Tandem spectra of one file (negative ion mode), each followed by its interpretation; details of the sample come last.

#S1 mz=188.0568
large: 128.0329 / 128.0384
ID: The ion is C7H10NO5-. A better scan would help confirm this. Some main peaks are unassigned, so the spectrum may be mixed. tR 0.4 min.

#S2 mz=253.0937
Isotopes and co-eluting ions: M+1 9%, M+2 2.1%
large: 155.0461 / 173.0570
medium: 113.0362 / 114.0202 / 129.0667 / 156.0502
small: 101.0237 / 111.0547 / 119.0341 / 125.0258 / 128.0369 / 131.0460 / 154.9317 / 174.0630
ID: The ion is C9H17O8-. A better scan would help confirm this. Some main peaks are unassigned, so the spectrum may be mixed. tR 0.4 min.

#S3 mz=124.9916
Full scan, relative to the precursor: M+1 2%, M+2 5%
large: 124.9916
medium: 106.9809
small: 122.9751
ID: Ion C2H5O4S-, likely [M-H]- of C2H6O4S; structure open. tR 0.4 min.
Peak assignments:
- 106.9809: C2H3O3S- loss of H2O
- 124.9916: precursor
Structure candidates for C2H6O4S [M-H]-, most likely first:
- Isethionic acid, O=S(=O)(O)CCO: 0.50
- 1-hydroxyethane-1-sulfonic acid, CC(O)S(=O)(=O)O: 0.05
- other: 0.45

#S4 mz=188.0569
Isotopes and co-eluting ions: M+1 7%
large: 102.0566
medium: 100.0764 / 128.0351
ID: The ion is C7H10NO5-. Class: Carboxylic acids and derivatives. tR 0.4 min.
Peak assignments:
- 100.0764: C5H10NO- loss of C2O4
- 102.0566: C4H8NO2- loss of C3H2O3
- 128.0351: C5H6NO3- loss of C2H4O2

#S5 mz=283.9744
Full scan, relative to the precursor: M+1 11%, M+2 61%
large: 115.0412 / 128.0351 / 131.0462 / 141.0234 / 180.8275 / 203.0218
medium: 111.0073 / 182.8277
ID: Reads as inorganic or metal-containing ion. A better scan would help confirm this. tR 0.4 min.

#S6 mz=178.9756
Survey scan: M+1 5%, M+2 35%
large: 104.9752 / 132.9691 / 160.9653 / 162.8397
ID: Ion formula probably C5H4ClO5-. tR 0.4 min.
Peak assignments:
- 104.9752: C3H2ClO2- loss of C2H2O3
- 132.9691: C4H2ClO3- loss of CH2O2
- 160.9653: C5H2ClO4- loss of H2O

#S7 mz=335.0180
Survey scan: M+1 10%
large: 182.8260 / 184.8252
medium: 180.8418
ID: Reads as inorganic or metal-containing ion. tR 0.4 min.

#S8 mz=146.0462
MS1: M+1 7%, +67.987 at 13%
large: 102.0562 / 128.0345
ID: [M-H]- of C5H9NO4: glutamic acid, NC(CCC(=O)O)C(=O)O. Class: Carboxylic acids and derivatives. tR 0.4 min.
Peak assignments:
- 102.0562: C4H8NO2- loss of CO2
- 128.0345: C5H6NO3- loss of H2O
Structure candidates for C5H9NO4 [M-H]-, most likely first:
- glutamic acid, NC(CCC(=O)O)C(=O)O: 0.96
- other: 0.04

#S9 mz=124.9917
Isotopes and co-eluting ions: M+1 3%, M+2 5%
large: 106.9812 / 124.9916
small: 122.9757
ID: Ion C2H5O4S-, likely [M-H]- of C2H6O4S; structure open. tR 0.5 min.
Peak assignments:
- 106.9812: C2H3O3S- loss of H2O
- 124.9916: precursor
Structure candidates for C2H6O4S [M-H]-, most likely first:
- Isethionic acid, O=S(=O)(O)CCO: 0.50
- 1-hydroxyethane-1-sulfonic acid, CC(O)S(=O)(=O)O: 0.05
- other: 0.45

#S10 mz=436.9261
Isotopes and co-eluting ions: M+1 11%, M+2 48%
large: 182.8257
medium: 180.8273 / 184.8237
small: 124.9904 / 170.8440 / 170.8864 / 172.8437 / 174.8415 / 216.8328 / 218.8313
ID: Reads as inorganic or metal-containing ion. tR 0.5 min.

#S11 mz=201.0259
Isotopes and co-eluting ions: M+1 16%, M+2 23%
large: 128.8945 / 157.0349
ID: Ion formula probably C5H5N4O5-. A better scan would help confirm this. tR 0.5 min.

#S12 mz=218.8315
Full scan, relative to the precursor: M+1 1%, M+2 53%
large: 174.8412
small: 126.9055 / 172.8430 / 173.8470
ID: Reads as inorganic or metal-containing ion. tR 0.5 min.

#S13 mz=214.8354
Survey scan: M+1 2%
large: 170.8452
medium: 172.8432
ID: Likely Dibromoacetic acid, O=C(O)C(Br)Br (C2H2Br2O2, [M-H]-). Class: Carboxylic acids and derivatives. tR 0.5 min.
Peak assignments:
- 170.8452: CHBr2- loss of CO2
Structure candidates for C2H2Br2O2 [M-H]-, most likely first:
- Dibromoacetic acid, O=C(O)C(Br)Br: 0.81
- other: 0.19

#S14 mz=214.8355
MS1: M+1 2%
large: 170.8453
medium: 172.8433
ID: Likely Dibromoacetic acid, O=C(O)C(Br)Br (C2H2Br2O2, [M-H]-). Class: Carboxylic acids and derivatives. tR 0.5 min.
Peak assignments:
- 170.8453: CHBr2- loss of CO2
Structure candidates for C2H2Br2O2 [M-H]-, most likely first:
- Dibromoacetic acid, O=C(O)C(Br)Br: 0.81
- other: 0.19

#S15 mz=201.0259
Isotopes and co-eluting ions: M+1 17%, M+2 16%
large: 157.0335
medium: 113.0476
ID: Ion formula probably C5H5N4O5-. A better scan would help confirm this. tR 0.5 min.

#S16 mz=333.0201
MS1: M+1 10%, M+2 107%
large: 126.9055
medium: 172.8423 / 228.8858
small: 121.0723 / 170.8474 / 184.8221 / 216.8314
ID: Ion formula probably C9H18BrO8-. A better scan would help confirm this. Some main peaks are unassigned, so the spectrum may be mixed. tR 0.5 min.

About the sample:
Species: Asparagopsis taxiformis
Acquired on: Bruker timsTOF
Extract: crude extract
Material: gametophyte thalli
Sampling year: 2023
Time: Spring
Sample: temp: 22; sample source: sample
Dataset: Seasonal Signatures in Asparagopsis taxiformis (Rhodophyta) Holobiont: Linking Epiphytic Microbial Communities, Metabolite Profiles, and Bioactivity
